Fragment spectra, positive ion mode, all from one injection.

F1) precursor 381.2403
strong (>30%): 98.985 [H4O4P+] 155.011 [C3H8O5P+] 381.243 [C18H38O6P+ precursor]
medium (5-30%): 111.031 115.055 [C9H7+] 119.083 125.000 [C2H6O4P+] 132.090 137.031 145.100 [C11H13+] 147.117 [C11H15+] 149.096 [C10H13O+] 163.149 [C12H19+] 171.115 199.161 249.166 253.203 257.226 289.259 293.171 311.184 379.307
Call: Ion formula probably C18H38O6P+. RT = 435 s

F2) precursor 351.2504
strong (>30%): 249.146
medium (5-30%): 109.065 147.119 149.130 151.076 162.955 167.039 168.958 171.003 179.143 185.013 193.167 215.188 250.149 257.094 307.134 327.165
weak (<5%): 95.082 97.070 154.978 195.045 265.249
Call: Ion formula probably C21H35O4+. This spectrum alone may not be enough to confirm it. RT = 437 s

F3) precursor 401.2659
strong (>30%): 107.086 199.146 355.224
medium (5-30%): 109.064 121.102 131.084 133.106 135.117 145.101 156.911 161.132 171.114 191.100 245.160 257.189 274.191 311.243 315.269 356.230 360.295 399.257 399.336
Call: Neutral losses: C2H6O to 355.224. Low-mass fragments fit 135.117 C10H15+, 121.102 C9H13+, 107.086 C8H11+. RT = 442 s

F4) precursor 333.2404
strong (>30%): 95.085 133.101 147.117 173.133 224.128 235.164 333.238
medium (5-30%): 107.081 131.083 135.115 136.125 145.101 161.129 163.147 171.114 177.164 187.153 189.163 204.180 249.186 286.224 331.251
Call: Low-mass fragments fit 173.133 C13H17+, 147.117 C11H15+, 145.101 C11H13+, 133.101 C10H13+, 107.081 C3H11N2O2+. RT = 442 s

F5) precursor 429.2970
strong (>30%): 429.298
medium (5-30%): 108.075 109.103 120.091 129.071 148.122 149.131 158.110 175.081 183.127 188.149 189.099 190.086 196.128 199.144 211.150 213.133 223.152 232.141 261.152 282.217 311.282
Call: Ion formula probably C25H42NaO4+. This ion alone may not settle the call. RT = 446 s

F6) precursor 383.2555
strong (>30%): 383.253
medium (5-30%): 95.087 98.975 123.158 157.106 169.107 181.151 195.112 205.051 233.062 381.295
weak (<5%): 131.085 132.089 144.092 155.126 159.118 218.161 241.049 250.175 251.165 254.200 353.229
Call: The ion is C23H36NaO3+. This ion alone may not settle the call. RT = 449 s

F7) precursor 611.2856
strong (>30%): 503.246 535.268 [C33H35N4O3+ (C2H4O3 lost)] 567.296 [C34H39N4O4+ (CO2 lost)] 568.305 579.260 [C34H35N4O5+ (CH4O lost)] 611.288 [C35H39N4O6+ precursor]
medium (5-30%): 125.054 389.223 [C25H29N2O2+] 433.197 447.216 480.243 [C34H30N3+] 492.219 [C32H30NO4+] 494.286 504.253 505.259 509.286 514.359 536.266 551.257 [C34H35N2O5+ (CH4N2O lost)] 552.268 580.270 593.276 [C35H37N4O5+ (H2O lost)]
Call: Ion formula probably C35H39N4O6+. Class: Tetrapyrroles and derivatives. RT = 452 s.
Possible structures for C35H38N4O6 [M+H]+ (probability): CCC1c2cc3[nH]c4c(c3C)C(=O)C(C(=O)OC)c4c3nc(cc4[nH]c(cc(n2)C1C)c(C(C)=O)c4C)C(C)C3CCC(=O)O: 10% | CCc1c2[nH]c(c1C)C=C1NC(=C3c4[nH]c(c(C)c4C(=O)C3C(=O)OC)C=c3[nH]c(c(C=O)c3CC)=C2)C(CCC(=O)O)C1C: 4% | C=Cc1c(C)c2cc3nc(c(CC(=O)OC)c4nc(cc5[nH]c(cc1[nH]2)c(C)c5CC)C(C)=C4C(=O)O)C(CCC(=O)O)C3C: 3% | something else: 83%

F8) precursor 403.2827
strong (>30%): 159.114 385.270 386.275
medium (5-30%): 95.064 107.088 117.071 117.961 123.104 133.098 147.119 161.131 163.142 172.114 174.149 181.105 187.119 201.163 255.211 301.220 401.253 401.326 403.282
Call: Ion formula probably C23H40NaO4+. This scan alone may not settle the call. Some main peaks are unassigned, so the spectrum may be mixed. RT = 452 s

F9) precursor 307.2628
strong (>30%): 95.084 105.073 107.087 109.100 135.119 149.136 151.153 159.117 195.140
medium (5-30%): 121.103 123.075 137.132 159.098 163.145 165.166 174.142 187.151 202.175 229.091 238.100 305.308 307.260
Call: The ion is C20H35O2+. This scan alone may not settle the call. Some main peaks are unassigned, so the spectrum may be mixed. RT = 458 s

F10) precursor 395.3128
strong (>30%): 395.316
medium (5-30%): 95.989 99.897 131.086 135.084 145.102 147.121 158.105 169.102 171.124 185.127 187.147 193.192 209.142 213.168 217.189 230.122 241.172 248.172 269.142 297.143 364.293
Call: Low-mass fragments fit 169.102 C13H13+, 145.102 C11H13+, 131.086 C10H11+. RT = 458 s

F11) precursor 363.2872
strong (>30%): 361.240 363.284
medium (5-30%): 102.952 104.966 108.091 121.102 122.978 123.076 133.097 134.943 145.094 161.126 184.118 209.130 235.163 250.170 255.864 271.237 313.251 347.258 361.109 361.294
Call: Ion formula probably C23H39O3+. This scan alone may not settle the call. Some main peaks are unassigned, so the spectrum may be mixed. RT = 465 s

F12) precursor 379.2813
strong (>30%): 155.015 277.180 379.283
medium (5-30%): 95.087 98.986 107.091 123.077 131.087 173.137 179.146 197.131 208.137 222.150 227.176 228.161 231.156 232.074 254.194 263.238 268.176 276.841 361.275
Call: Low-mass fragments fit 95.087 C7H11+. RT = 466 s

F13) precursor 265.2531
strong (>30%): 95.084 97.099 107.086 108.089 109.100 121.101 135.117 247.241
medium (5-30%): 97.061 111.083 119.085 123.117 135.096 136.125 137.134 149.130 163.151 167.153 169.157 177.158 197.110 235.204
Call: The ion is C18H33O+. This scan alone may not settle the call. RT = 469 s

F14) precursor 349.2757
strong (>30%): 179.143 [C12H19O+] 349.273 [C22H37O3+ precursor]
medium (5-30%): 95.084 109.066 [C7H9O+] 119.088 121.102 [C9H13+] 123.082 [C8H11O+] 134.106 136.083 144.091 149.099 151.114 151.147 [C11H19+] 158.095 159.112 177.160 179.174 180.147 205.164 293.212 [C18H29O3+ (C4H8 lost)] 320.228 331.261 [C22H35O2+ (H2O lost)]
Call: The ion is C22H37O3+. This scan alone may not settle the call. RT = 472 s.
Possible structures for C22H36O3 [M+H]+ (probability): 12,15-Epoxy-13,14-dimethyleicosa-10,12,14-trienoic acid, CCCCCc1oc(C=CCCCCCCCCC(=O)O)c(C)c1C: 12% | CCCC=Cc1oc(CCCCCCCCCCC(=O)O)c(C)c1C: 8% | 13-(5-pentylfuran-2-yl)tridec-8-enoic acid, CCCCCc1ccc(CCCCC=CCCCCCCC(=O)O)o1: 3% | something else: 77%

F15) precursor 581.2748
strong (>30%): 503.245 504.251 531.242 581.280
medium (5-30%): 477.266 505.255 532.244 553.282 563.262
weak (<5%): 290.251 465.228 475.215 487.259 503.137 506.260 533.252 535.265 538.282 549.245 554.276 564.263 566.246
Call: Neutral losses: H2O to 563.262, CO to 553.282. RT = 479 s

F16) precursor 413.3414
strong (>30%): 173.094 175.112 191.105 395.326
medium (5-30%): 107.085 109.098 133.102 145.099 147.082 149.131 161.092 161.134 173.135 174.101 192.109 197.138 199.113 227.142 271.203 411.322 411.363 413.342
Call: The ion is C28H45O2+. RT = 480 s

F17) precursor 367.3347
strong (>30%): 133.104 145.104 157.101 [C12H13+] 159.116 [C12H15+] 365.325
medium (5-30%): 95.086 [C7H11+] 105.071 [C8H9+] 107.086 [C8H11+] 109.102 [C8H13+] 117.071 [C9H9+] 121.101 [C9H13+] 129.071 131.089 137.132 [C10H17+] 143.089 147.118 [C11H15+] 158.109 171.119 173.131 [C13H17+] 199.149 [C15H19+] 213.168 367.332
Call: Ion formula probably C27H43+. Class: Steroids and steroid derivatives. RT = 484 s

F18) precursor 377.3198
strong (>30%): 157.102 [C12H13+] 159.117 [C12H15+] 377.323 [C28H41+ precursor]
medium (5-30%): 135.115 142.078 149.132 [C11H17+] 158.106 171.118 [C13H15+] 183.116 [C14H15+] 197.135 225.165 [C17H21+] 237.170 251.178 [C19H23+] 252.187
weak (<5%): 95.087 [C7H11+] 129.070 [C10H9+] 133.101 144.091 160.119 173.131 181.099 253.193
Call: Ion formula probably C28H41+. RT = 484 s

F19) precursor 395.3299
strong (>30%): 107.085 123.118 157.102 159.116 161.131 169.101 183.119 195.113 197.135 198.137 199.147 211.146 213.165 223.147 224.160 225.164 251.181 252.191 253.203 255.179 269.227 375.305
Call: Ion formula probably C28H43O+. RT = 484 s

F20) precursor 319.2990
strong (>30%): 95.087 [C7H11+] 107.086 [C8H11+] 121.101 [C9H13+] 135.115
medium (5-30%): 96.088 119.085 [C9H11+] 121.080 123.080 [C8H11O+] 123.117 [C9H15+] 133.102 [C10H13+] 137.132 [C10H17+] 147.109 149.097 [C10H13O+] 149.131 163.153 177.171 179.140 191.178 [C14H23+] 235.200 249.217 265.177 319.302 [C22H39O+ precursor]
Call: Ion formula probably C22H39O+. RT = 484 s.
Possible structures for C22H38O [M+H]+ (probability): CCC12CCC(C)CC1CCC1C3CCC(OC)C3(C)CCC12: 8% | COC1CCC2C3CCC4CC(C)C(C)CC4(C)C3CCC12C: 5% | CC1CCC2(C)C(CCC3C2CCC2(C)C(C(C)O)CCC32)C1: 5% | something else: 82%

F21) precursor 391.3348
strong (>30%): 157.102 [C12H13+] 391.335 [C29H43+ precursor]
medium (5-30%): 105.069 [C8H9+] 121.103 129.073 142.076 149.131 [C11H17+] 158.109 159.118 160.119 172.113 183.119 [C14H15+] 197.132 [C15H17+] 389.320
weak (<5%): 107.085 123.117 [C9H15+] 145.103 155.086 169.101 [C13H13+] 171.117 [C13H15+] 199.154 280.206
Call: Ion formula probably C29H43+. This ion alone may not settle the call. RT = 488 s

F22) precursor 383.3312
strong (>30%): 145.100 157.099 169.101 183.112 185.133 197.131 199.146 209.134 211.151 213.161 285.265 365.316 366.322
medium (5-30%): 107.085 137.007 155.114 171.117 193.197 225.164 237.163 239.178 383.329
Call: The ion is C27H43O+. Some main peaks are unassigned, so the spectrum may be mixed. RT = 488 s

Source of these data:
Organism or sample type: Oculina patagonica
Instrument: maXis
This injection: treatment: infected with both Vibrio species; method: C18 reversed phase, ESI positive, maXis Q-TOF; material: coral tissue; setting: 28 °C
Data set: Metabolomes from O. patagonica - V. mediterranei - V. coralliilyticus co-cultures
Tags: Coral, vibrio, Coral bleaching
MassIVE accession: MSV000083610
